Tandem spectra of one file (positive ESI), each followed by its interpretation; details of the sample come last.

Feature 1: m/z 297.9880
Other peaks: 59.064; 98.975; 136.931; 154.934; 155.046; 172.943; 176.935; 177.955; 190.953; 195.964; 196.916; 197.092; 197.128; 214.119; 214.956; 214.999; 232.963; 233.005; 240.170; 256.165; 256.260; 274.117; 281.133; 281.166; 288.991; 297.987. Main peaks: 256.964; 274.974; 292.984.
Likely inorganic or metal-containing ion. Retention time: 799 s.

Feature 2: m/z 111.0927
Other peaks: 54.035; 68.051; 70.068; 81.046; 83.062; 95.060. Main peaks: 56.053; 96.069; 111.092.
Possibly a dimer of the ion at 56.053. Neutral losses: C2H4 to 83.062. Small ions: 81.046 C4H5N2+. Retention time: 829 s.

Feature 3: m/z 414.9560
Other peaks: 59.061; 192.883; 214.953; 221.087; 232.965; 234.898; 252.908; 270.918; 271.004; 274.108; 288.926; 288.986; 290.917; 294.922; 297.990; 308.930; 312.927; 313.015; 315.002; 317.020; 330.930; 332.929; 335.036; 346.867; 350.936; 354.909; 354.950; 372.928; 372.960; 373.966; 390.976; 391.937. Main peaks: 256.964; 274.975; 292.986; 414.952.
Likely inorganic or metal-containing ion. Retention time: 820 s.

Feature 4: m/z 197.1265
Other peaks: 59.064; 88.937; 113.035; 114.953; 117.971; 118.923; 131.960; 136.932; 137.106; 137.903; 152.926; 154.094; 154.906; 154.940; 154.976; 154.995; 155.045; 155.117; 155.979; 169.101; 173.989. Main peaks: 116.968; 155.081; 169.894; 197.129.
Likely formula C10H16N2O2 ([M+H]+, ion C10H17N2O2+). Retention time: 826 s.

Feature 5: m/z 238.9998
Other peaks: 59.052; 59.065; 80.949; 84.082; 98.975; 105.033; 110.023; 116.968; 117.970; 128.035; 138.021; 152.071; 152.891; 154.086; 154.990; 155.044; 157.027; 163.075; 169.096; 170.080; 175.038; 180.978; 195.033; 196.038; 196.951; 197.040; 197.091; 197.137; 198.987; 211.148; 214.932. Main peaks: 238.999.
No confident match or formula. Retention time: 767 s.

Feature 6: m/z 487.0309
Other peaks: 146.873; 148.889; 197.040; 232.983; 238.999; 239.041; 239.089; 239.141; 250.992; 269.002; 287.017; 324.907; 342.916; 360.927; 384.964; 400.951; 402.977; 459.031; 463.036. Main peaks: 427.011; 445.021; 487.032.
Neutral losses: C2H2O to 445.021, C2H4O2 to 427.011. Retention time: 768 s.

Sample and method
Organism or sample type: Rattus norvegicus
Preparation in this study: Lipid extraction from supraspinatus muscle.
Material: supraspinatus muscle
Setting: left shoulder
Health: rotator cuff tear
Time: 60 days after surgery
Project: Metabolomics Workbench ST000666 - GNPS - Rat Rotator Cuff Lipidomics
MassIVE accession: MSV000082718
